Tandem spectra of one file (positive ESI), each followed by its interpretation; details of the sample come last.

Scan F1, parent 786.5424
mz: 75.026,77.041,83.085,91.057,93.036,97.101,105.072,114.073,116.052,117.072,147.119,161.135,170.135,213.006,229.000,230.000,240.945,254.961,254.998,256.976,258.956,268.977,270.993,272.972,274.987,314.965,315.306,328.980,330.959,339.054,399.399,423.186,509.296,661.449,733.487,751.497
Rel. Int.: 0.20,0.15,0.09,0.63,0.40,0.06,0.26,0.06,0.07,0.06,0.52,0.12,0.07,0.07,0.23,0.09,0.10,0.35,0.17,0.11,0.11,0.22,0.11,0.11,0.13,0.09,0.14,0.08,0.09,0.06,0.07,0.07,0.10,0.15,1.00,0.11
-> By mass alone: 97.101 C7H13+, 83.085 C6H11+. tR 5.6 min.

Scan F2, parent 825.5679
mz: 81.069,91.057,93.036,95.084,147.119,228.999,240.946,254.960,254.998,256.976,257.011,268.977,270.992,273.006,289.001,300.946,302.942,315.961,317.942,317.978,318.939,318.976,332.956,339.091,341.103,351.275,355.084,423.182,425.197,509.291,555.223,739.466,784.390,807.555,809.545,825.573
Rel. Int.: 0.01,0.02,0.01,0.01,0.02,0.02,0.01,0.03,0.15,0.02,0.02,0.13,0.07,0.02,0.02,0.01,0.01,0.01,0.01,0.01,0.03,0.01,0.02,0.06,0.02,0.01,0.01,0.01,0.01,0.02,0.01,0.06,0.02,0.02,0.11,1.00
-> By mass alone: 95.084 C7H11+, 81.069 C6H9+. tR 5.7 min.

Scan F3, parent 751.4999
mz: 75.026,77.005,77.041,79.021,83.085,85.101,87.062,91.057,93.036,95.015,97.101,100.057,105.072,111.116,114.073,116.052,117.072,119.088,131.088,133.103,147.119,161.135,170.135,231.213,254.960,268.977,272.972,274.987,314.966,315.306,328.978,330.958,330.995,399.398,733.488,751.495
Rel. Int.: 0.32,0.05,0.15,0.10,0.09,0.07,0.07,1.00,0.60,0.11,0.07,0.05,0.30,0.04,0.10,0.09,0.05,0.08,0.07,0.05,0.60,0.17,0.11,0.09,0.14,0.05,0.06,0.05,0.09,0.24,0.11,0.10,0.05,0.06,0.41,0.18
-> By mass alone: 97.101 C7H13+, 85.101 C6H13+, 83.085 C6H11+. tR 5.8 min.

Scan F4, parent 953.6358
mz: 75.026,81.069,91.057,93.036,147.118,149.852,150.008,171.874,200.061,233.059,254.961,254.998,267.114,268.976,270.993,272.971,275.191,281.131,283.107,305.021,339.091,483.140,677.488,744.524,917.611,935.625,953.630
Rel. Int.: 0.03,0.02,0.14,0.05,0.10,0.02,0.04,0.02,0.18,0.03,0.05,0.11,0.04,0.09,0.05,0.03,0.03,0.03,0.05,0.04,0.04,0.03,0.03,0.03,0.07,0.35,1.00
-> Mass differences fit H2O to 935.625. By mass alone: 81.069 C6H9+. tR 5.8 min.

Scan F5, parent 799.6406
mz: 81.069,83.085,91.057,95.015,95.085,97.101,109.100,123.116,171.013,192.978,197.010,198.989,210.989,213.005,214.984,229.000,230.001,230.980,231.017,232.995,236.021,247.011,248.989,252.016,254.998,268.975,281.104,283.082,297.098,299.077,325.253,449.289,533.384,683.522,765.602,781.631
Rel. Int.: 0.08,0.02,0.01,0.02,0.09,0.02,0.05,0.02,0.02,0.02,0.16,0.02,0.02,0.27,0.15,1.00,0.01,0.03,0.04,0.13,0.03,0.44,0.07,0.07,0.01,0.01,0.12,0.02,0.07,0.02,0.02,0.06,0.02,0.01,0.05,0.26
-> Mass differences fit H2O to 781.631. By mass alone: 95.085 C7H11+, 81.069 C6H9+. tR 5.8 min.

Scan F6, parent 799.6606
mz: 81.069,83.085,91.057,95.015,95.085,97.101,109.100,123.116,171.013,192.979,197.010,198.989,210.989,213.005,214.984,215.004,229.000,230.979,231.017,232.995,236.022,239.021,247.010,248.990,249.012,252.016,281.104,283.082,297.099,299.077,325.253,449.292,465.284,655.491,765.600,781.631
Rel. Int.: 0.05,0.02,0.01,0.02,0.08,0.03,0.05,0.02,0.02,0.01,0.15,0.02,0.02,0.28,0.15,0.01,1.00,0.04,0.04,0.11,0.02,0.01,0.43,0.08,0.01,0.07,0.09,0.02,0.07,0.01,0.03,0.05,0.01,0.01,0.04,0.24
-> Tentative composition C46H92N2O6P+. tR 5.9 min.

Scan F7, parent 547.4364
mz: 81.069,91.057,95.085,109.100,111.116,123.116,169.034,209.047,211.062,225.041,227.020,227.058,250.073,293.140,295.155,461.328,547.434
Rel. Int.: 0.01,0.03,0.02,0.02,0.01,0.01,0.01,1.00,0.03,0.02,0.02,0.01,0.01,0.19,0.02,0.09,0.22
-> Tentative formulas, best first: C31H63O5S+, score 0.13. tR 5.9 min.

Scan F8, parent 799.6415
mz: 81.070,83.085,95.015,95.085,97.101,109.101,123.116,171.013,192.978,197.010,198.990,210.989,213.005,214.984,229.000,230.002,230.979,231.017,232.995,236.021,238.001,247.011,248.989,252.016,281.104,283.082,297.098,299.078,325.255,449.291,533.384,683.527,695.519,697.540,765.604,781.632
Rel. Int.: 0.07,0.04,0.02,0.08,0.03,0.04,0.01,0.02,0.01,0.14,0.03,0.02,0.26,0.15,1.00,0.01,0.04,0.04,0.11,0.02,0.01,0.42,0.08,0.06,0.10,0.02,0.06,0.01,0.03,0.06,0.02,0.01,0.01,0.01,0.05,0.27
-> Mass differences fit H2O to 781.632. By mass alone: 95.085 C7H11+, 81.070 C6H9+. tR 6.3 min.

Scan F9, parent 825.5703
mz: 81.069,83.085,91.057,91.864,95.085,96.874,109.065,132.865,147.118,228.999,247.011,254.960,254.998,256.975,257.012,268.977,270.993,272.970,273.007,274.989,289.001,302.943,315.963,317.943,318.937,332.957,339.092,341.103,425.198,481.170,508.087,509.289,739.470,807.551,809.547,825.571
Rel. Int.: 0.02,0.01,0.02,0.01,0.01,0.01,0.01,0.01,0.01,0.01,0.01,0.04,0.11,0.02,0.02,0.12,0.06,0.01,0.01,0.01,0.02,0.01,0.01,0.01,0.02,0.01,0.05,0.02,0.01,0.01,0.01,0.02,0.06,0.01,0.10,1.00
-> By mass alone: 95.085 C7H11+, 83.085 C6H11+, 81.069 C6H9+. tR 6.4 min.

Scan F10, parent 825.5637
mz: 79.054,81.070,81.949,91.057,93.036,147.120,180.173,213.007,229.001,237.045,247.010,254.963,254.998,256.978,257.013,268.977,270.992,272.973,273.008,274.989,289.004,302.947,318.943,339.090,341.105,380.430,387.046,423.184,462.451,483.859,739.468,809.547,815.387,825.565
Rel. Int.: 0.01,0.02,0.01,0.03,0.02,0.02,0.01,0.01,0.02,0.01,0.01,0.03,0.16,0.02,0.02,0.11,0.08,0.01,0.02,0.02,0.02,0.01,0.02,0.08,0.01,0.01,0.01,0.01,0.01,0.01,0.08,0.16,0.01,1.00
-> By mass alone: 81.070 C6H9+, 79.054 C6H7+. tR 7.3 min.

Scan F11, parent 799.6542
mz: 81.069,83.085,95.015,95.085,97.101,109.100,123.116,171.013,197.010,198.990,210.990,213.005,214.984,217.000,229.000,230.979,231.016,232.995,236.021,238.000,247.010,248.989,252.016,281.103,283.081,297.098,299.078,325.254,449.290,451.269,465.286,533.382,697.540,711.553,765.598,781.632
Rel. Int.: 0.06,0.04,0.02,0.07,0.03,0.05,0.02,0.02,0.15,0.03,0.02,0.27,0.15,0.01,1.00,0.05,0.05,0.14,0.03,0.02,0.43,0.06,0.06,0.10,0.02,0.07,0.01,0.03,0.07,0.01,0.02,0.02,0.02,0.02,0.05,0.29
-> By mass alone: 95.085 C7H11+, 81.069 C6H9+. tR 7.5 min.

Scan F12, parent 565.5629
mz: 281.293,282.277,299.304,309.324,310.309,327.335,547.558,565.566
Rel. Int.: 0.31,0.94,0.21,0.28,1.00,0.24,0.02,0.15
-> Likely N-[2-(hexadecanoylamino)ethyl]octadecanamide, CCCCCCCCCCCCCCCCCC(=O)NCCNC(=O)CCCCCCCCCCCCCCC or a close isomer (C36H72N2O2, [M+H]+). Class: Fatty Acyls. Estimated probability 0.73. tR 7.6 min.
Annotated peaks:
- 565.566 C36H73N2O2+ (precursor)
- 327.335 C20H43N2O+
- 310.309 C20H40NO+
- 309.324 C20H41N2+
- 299.304 C18H39N2O+
- 282.277 C18H36NO+
- 281.293 C18H37N2+
Candidates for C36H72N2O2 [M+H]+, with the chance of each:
- N-[2-(hexadecanoylamino)ethyl]octadecanamide, CCCCCCCCCCCCCCCCCC(=O)NCCNC(=O)CCCCCCCCCCCCCCC: 0.73
- not listed: 0.27

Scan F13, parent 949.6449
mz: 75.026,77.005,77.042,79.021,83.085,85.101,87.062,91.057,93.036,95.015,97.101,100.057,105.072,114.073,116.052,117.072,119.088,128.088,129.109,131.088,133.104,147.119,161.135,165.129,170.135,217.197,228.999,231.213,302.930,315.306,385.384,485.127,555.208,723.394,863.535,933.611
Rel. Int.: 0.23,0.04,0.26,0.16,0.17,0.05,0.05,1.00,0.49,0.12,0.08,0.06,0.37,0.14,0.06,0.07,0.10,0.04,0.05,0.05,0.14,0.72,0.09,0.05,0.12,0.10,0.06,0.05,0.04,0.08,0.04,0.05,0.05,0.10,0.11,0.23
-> By mass alone: 97.101 C7H13+, 83.085 C6H11+. tR 7.6 min.

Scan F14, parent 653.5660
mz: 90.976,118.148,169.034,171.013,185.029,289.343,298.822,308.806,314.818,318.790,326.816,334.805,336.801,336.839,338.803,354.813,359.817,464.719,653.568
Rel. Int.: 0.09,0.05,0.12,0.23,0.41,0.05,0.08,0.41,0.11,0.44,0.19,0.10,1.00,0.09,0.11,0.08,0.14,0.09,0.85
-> Reads as inorganic or metal-containing ion. Estimated probability 0.65. tR 7.7 min.

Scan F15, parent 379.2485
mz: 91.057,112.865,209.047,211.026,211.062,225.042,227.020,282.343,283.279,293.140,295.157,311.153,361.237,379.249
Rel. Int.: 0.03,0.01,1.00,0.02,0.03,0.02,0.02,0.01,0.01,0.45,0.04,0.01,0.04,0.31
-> Tentative formulas, best first: C19H39O5S+, score 0.83; C22H36ClN2O+, score 0.16. Top candidate: [M+H]+ of C19H38O5S. Under C19H39O5S+: main product ions: 293.140 C13H25O5S+, 209.047 C7H13O5S+. tR 8.1 min.

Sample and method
Instrument: Q Exactive
Run type: pooled QC
Study: Bacterized roots 3 (missing samples)
Keywords: roots, non-targeted metabolomics, roote-microbe-interaction
